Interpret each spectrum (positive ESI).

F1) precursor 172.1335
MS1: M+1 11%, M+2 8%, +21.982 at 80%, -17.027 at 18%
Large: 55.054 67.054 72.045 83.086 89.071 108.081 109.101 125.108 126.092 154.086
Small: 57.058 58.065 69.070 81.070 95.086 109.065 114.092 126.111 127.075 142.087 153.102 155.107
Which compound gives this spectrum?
Best ion formula, uncertain: C9H18NO2+. Elutes at 1.0 min. Collision energy 53.
Candidates for C9H17NO2 [M+H]+, with the chance of each: gabapentin, NCC1(CC(=O)O)CCCCC1 0.26 | other 0.74
Peak assignments: m/z 155.107 C9H15O2+ loss of NH3 | m/z 142.087 C7H12NO2+ loss of C2H6 | m/z 127.075 C7H11O2+ loss of C2H7N | m/z 126.092 C7H12NO+ loss of C2H6O | m/z 114.092 C6H12NO+ loss of C3H6O | m/z 109.101 C8H13+ loss of CH5NO2 | m/z 109.065 C7H9O+ loss of C2H9NO | m/z 108.081 C7H10N+ loss of C2H8O2 | m/z 95.086 C7H11+ loss of C2H7NO2 | m/z 83.086 C6H11+ loss of C3H7NO2 | m/z 81.070 C6H9+ loss of C3H9NO2 | m/z 72.045 C3H6NO+ loss of C6H12O | m/z 69.070 C5H9+ loss of C4H9NO2 | m/z 67.054 C5H7+ loss of C4H11NO2 | m/z 58.065 C3H8N+ loss of C6H10O2 | m/z 55.054 C4H7+ loss of C5H11NO2

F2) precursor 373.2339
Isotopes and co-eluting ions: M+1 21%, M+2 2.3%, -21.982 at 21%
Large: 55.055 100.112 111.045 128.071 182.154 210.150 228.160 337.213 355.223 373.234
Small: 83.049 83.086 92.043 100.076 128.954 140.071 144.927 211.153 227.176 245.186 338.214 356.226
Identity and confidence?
Tentatively O=C(O)CCCCC(=O)NCCCCCCNC(=O)CCCCC(=O)O or a related isomer (C18H32N2O6, [M+H]+). Elutes at 1.0 min. Collision energy 53.
Candidates for C18H32N2O6 [M+H]+, with the chance of each: O=C(O)CCCCC(=O)NCCCCCCNC(=O)CCCCC(=O)O 0.44 | other 0.56
Peak assignments: m/z 373.234 precursor | m/z 355.223 C18H31N2O5+ loss of H2O | m/z 337.213 C18H29N2O4+ loss of 2 H2O | m/z 245.186 C12H25N2O3+ loss of C6H8O3 | m/z 228.160 C12H22NO3+ loss of C6H11NO3 | m/z 227.176 C12H23N2O2+ loss of C6H10O4 | m/z 210.150 C12H20NO2+ loss of C6H13NO4 | m/z 182.154 C11H20NO+ loss of C7H13NO5 | m/z 140.071 C7H10NO2+ | m/z 128.071 C6H10NO2+ | m/z 111.045 C6H7O2+ | m/z 100.112 C6H14N+ | m/z 100.076 C5H10NO+ | m/z 83.086 C6H11+ | m/z 83.049 C5H7O+ | m/z 55.055 C4H7+

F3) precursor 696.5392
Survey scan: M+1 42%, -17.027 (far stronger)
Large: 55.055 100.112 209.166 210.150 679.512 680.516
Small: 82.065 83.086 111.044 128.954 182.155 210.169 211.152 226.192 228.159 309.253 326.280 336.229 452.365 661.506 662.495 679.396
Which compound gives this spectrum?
Tentatively O=C1CCCCC(=O)NCCCCCCNC(=O)CCCCC(=O)NCCCCCCNC(=O)CCCCC(=O)NCCCCCCN1 or a related isomer (C36H66N6O6, [M+NH4]+). Elutes at 1.0 min. Collision energy 53.
Candidates for C36H66N6O6 [M+NH4]+, with the chance of each: O=C1CCCCC(=O)NCCCCCCNC(=O)CCCCC(=O)NCCCCCCNC(=O)CCCCC(=O)NCCCCCCN1 0.35 | other 0.65
Peak assignments: m/z 679.512 C36H67N6O6+ loss of NH3 | m/z 336.229 C18H30N3O3+ | m/z 326.280 C18H36N3O2+ | m/z 226.192 C12H24N3O+ | m/z 210.150 C12H20NO2+ | m/z 209.166 C12H21N2O+ | m/z 182.155 C11H20NO+ | m/z 111.044 C6H7O2+ | m/z 100.112 C6H14N+ | m/z 55.055 C4H7+

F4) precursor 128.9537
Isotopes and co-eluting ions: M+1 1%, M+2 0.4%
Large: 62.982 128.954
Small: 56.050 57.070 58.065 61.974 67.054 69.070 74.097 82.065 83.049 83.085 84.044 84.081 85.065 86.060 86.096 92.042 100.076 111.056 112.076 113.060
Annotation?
Not annotated. Elutes at 1.1 min. Collision energy 53.

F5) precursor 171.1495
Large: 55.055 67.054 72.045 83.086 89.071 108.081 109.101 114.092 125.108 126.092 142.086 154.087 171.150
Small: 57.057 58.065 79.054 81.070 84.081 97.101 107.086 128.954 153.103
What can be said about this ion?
Best ion formula, uncertain: C9H19N2O+. The spectrum may be mixed. Elutes at 1.1 min. Collision energy 53.
Peak assignments: m/z 171.150 precursor | m/z 126.092 C7H12NO+ loss of C2H7N | m/z 125.108 C7H13N2+ loss of C2H6O | m/z 114.092 C6H12NO+ loss of C3H7N | m/z 109.101 C8H13+ loss of CH6N2O | m/z 108.081 C7H10N+ loss of C2H9NO | m/z 107.086 C8H11+ loss of CH8N2O | m/z 97.101 C7H13+ loss of C2H6N2O | m/z 89.071 C3H9N2O+ loss of C6H10 | m/z 84.081 C5H10N+ loss of C4H9NO | m/z 83.086 C6H11+ loss of C3H8N2O | m/z 81.070 C6H9+ loss of C3H10N2O | m/z 79.054 C6H7+ loss of C3H12N2O | m/z 72.045 C3H6NO+ loss of C6H13N | m/z 67.054 C5H7+ loss of C4H12N2O | m/z 58.065 C3H8N+ loss of C6H11NO | m/z 55.055 C4H7+ loss of C5H12N2O

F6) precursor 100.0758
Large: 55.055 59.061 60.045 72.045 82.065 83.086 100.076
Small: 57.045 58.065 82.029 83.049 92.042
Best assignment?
Ion C5H10NO+, likely [M+H]+ of C5H9NO; structure open. The spectrum may be mixed. Elutes at 1.1 min. Collision energy 53.
Peak assignments: m/z 100.076 precursor | m/z 83.049 C5H7O+ loss of NH3 | m/z 82.065 C5H8N+ loss of H2O | m/z 72.045 C3H6NO+ loss of C2H4 | m/z 60.045 C2H6NO+ loss of C3H4 | m/z 58.065 C3H8N+ loss of C2H2O | m/z 55.055 C4H7+ loss of CH3NO

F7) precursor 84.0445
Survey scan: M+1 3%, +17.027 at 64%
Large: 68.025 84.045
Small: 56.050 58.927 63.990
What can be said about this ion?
Best ion formula, uncertain: C4H6NO+. Elutes at 1.1 min. Collision energy 53.

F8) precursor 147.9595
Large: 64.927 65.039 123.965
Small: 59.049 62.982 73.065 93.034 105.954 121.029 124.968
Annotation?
No confident match or formula. Elutes at 1.1 min. Collision energy 53.

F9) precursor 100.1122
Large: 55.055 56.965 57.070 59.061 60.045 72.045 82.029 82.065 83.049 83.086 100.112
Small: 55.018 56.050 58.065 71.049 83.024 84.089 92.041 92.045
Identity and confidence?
Best ion formula, uncertain: C6H14N+. This spectrum alone may not be enough to confirm it. The spectrum may be mixed. Elutes at 1.2 min. Collision energy 53.

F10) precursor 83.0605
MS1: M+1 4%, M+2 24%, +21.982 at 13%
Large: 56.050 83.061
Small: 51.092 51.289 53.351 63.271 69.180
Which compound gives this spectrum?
Ion C4H7N2+, likely [M+H]+ of C4H6N2; structure open. This scan alone may not settle the call. Elutes at 1.2 min. Collision energy 53.
Candidates for C4H6N2 [M+H]+, with the chance of each: Fomepizole, Cc1cn[nH]c1 0.31 | 4-methylimidazole, Cc1cnc[nH]1 0.04 | 1-Methylimidazole, Cn1ccnc1 0.03 | other 0.62
Peak assignments: m/z 83.061 precursor | m/z 56.050 C3H6N+ loss of HCN

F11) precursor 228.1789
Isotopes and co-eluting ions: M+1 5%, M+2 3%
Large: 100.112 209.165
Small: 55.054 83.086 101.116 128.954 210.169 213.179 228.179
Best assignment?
Tentatively 1,8-diazacyclotetradecane-2,7-dione, O=C1CCCCC(=O)NCCCCCCN1 (C12H22N2O2, [M+H]+). What was isolated is the M+1 isotope of that ion. Elutes at 1.3 min. Collision energy 53.

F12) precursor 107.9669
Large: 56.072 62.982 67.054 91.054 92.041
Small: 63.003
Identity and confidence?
Unknown. Elutes at 1.3 min. Collision energy 53.

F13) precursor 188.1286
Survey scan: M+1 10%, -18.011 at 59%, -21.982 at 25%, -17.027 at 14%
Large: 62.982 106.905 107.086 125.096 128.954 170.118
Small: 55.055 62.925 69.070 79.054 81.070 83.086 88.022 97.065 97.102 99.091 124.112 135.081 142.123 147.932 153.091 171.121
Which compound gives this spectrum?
Composition C9H18NO3+; not identified further. Some main peaks are unassigned, so the spectrum may be mixed. Elutes at 1.5 min. Collision energy 53.

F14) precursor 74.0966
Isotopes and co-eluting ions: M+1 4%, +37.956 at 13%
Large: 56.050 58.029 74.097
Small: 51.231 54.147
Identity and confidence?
Best ion formula, uncertain: C4H12N+. Elutes at 1.5 min. Collision energy 53.

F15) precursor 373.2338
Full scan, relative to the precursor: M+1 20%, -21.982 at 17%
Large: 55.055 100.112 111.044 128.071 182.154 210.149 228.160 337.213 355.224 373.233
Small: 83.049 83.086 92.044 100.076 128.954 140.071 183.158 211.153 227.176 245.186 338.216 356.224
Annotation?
Tentatively O=C(O)CCCCC(=O)NCCCCCCNC(=O)CCCCC(=O)O or a related isomer (C18H32N2O6, [M+H]+). Elutes at 1.5 min. Collision energy 53.
Candidates for C18H32N2O6 [M+H]+, with the chance of each: O=C(O)CCCCC(=O)NCCCCCCNC(=O)CCCCC(=O)O 0.45 | other 0.55
Peak assignments: m/z 373.233 precursor | m/z 355.224 C18H31N2O5+ loss of H2O | m/z 337.213 C18H29N2O4+ loss of 2 H2O | m/z 245.186 C12H25N2O3+ loss of C6H8O3 | m/z 228.160 C12H22NO3+ loss of C6H11NO3 | m/z 227.176 C12H23N2O2+ loss of C6H10O4 | m/z 210.149 C12H20NO2+ loss of C6H13NO4 | m/z 182.154 C11H20NO+ loss of C7H13NO5 | m/z 140.071 C7H10NO2+ | m/z 128.071 C6H10NO2+ | m/z 111.044 C6H7O2+ | m/z 100.112 C6H14N+ | m/z 100.076 C5H10NO+ | m/z 83.086 C6H11+ | m/z 83.049 C5H7O+ | m/z 55.055 C4H7+

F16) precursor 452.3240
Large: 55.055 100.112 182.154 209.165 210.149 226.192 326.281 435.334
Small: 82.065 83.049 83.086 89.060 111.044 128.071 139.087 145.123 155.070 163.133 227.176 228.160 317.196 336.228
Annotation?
Low-mass fragments fit 163.133 C8H19O3+, 155.070 C8H11O3+, 145.123 C8H17O2+, 139.087 C7H11N2O+, 128.071 C6H10NO2+, 111.044 C6H7O2+, 100.112 C6H14N+, 89.060 C4H9O2+, 83.086 C6H11+, 83.049 C5H7O+, 82.065 C5H8N+, 55.055 C4H7+. Ranked ion formulas (unconfirmed): C23H42N5O4+, score 0.40. Elutes at 1.5 min. Collision energy 53.

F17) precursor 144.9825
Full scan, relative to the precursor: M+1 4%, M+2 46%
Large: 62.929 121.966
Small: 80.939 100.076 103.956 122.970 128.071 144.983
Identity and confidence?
Likely inorganic or metal-containing ion. Elutes at 1.5 min. Collision energy 53.

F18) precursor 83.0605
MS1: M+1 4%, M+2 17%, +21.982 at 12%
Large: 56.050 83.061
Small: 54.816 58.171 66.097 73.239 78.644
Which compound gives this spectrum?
Ion C4H7N2+, likely [M+H]+ of C4H6N2; structure open. This scan alone may not settle the call. Elutes at 1.5 min. Collision energy 53.
Candidates for C4H6N2 [M+H]+, with the chance of each: Fomepizole, Cc1cn[nH]c1 0.31 | 4-methylimidazole, Cc1cnc[nH]1 0.04 | 1-Methylimidazole, Cn1ccnc1 0.03 | other 0.62
Peak assignments: m/z 83.061 precursor | m/z 56.050 C3H6N+ loss of HCN

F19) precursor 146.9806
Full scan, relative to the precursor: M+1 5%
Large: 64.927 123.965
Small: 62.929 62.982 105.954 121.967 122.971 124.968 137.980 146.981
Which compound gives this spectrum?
Likely inorganic or metal-containing ion. Elutes at 1.6 min. Collision energy 53.

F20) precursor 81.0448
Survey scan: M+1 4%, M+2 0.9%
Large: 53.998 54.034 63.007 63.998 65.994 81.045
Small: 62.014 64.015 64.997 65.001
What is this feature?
Ion C4H5N2+, likely [M+H]+ of C4H4N2; structure open. Elutes at 1.6 min. Collision energy 53.

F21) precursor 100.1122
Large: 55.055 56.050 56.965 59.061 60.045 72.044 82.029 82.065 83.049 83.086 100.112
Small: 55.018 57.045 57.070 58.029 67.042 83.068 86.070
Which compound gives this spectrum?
Best ion formula, uncertain: C6H14N+. This spectrum alone may not be enough to confirm it. The spectrum may be mixed. Elutes at 1.6 min. Collision energy 53.

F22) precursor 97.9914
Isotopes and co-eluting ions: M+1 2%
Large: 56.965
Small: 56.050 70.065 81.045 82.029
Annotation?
Likely inorganic or metal-containing ion. Elutes at 1.6 min. Collision energy 53.

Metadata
Species named by the depositors: Mus musculus
Mass spectrometer: Thermo Q Exactive Orbitrap
Run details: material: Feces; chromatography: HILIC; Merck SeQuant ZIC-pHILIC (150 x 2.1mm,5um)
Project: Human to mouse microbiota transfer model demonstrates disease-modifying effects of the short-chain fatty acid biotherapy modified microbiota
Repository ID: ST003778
